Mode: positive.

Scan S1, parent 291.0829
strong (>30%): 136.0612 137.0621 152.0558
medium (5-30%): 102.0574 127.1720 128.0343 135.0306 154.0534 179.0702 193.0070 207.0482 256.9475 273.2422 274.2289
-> By mass alone: 128.0343 C5H6NO3+. Formula: undetermined. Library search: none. Eluted at 2.2 min.

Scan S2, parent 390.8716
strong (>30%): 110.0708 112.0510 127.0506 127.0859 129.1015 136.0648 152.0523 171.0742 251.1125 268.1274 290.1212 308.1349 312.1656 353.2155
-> Formula: undetermined. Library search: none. Eluted at 3.3 min.

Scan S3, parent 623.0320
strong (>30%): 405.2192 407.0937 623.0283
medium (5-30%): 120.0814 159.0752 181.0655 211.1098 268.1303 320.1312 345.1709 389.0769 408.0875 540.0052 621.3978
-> By mass alone: 159.0752 C6H11N2O3+, 120.0814 C8H10N+. Formula: undetermined. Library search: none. Eluted at 4.1 min.

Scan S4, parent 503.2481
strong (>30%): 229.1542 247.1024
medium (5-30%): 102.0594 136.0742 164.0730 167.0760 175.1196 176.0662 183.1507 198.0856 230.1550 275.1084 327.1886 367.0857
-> Ion formula probably C25H35N4O7+. Eluted at 4.1 min.
Peak assignments: m/z 275.1084 C10H17N3O6+•; m/z 247.1024 C8H15N4O5+; m/z 229.1542 C11H21N2O3+; m/z 198.0856 C8H12N3O3+; m/z 176.0662 C5H10N3O4+

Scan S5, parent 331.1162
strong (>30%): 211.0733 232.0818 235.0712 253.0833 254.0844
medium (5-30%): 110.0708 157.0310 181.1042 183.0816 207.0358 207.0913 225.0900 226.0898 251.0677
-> C18H19O6+; most likely C18H18O6 as [M+H]+. No structure assigned. Much of the strong signal is not assigned to this ion. Eluted at 4.5 min.

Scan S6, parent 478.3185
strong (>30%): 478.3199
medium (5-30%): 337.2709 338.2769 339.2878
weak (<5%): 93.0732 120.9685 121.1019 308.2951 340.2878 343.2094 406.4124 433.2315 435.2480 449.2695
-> Formula: undetermined. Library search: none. Eluted at 6.3 min.

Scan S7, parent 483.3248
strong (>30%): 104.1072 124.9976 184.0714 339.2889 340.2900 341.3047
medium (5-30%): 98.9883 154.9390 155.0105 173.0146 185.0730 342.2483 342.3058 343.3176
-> By mass alone: 104.1072 C5H14NO+. Formula: undetermined. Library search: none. Eluted at 6.5 min.

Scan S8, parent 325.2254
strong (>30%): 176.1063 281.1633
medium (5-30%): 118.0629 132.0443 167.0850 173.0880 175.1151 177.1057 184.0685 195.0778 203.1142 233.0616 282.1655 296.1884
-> Ion formula probably C21H29N2O+. Eluted at 6.7 min.
Peak assignments: m/z 296.1884 C19H24N2O+•; m/z 281.1633 C18H21N2O+; m/z 176.1063 C11H14NO+; m/z 167.0850 C13H11+; m/z 132.0443 C8H6NO+

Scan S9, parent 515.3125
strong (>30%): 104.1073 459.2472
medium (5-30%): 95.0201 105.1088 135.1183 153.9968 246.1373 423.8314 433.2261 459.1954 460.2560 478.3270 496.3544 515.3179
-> By mass alone: 104.1073 C5H14NO+. Formula: undetermined. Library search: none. Eluted at 6.7 min.

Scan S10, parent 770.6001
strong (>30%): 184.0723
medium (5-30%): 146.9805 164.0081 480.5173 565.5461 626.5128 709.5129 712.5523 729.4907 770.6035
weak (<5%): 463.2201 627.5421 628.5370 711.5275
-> C44H85NO7P+; most likely C44H84NO7P as [M+H]+. No structure assigned. Eluted at 10.4 min.
Peak assignments: m/z 770.6035 C44H85NO7P+ precursor; m/z 711.5275 C41H76O7P+; m/z 628.5370 C37H75NO4P+; m/z 627.5421 C38H76O4P+; m/z 626.5128 C33H73NO7P+

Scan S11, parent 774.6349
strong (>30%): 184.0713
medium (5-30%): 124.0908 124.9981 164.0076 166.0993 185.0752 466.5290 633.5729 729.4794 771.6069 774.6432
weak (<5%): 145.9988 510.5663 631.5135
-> Probably PC O-36:1, C44H88NO7P, as [M+H]+. Eluted at 10.6 min.
Peak assignments: m/z 774.6432 C44H89NO7P+ precursor; m/z 145.9988 C4H5NO3P+

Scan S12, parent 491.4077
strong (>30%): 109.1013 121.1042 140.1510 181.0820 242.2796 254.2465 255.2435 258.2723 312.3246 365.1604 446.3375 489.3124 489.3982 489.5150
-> By mass alone: 109.1013 C8H13+. Formula: undetermined. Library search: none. Eluted at 10.8 min.

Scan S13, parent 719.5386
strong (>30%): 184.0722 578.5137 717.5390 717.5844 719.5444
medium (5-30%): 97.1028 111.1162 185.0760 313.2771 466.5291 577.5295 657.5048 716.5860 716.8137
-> By mass alone: 111.1162 C8H15+. Formula: undetermined. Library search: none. Eluted at 11.1 min.

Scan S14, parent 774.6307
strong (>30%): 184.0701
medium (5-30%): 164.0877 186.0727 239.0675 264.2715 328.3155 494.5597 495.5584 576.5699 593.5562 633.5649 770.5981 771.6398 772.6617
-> Ion formula probably C44H89NO7P+. Eluted at 12.0 min.

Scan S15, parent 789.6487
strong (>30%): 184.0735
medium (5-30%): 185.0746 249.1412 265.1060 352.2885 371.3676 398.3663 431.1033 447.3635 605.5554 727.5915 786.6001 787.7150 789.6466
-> Formula: undetermined. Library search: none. Eluted at 12.7 min.

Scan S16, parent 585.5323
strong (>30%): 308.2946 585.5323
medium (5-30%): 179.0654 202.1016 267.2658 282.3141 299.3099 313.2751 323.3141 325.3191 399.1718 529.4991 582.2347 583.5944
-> Ranked ion formulas (unconfirmed): C38H69N2O2+ (score 0.16, explains 40%). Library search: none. Eluted at 12.8 min.

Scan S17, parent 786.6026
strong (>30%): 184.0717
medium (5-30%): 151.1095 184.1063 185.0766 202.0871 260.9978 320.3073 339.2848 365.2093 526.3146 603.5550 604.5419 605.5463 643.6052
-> Ion formula C44H85NO8P+; adduct and structure open. A better scan would help confirm this. Eluted at 13.4 min.
Peak assignments: m/z 605.5463 C39H73O4+

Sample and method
Source: Homo sapiens
Instrument: maXis
Sample metadata: dose: pH 7.5; clinical group: cystic fibrosis; material: cystic fibrosis sputum; treatment: culture in medium at set pH
Study: WinCF pH Experiment Dec 2015
Tags: Cystic Fibrosis
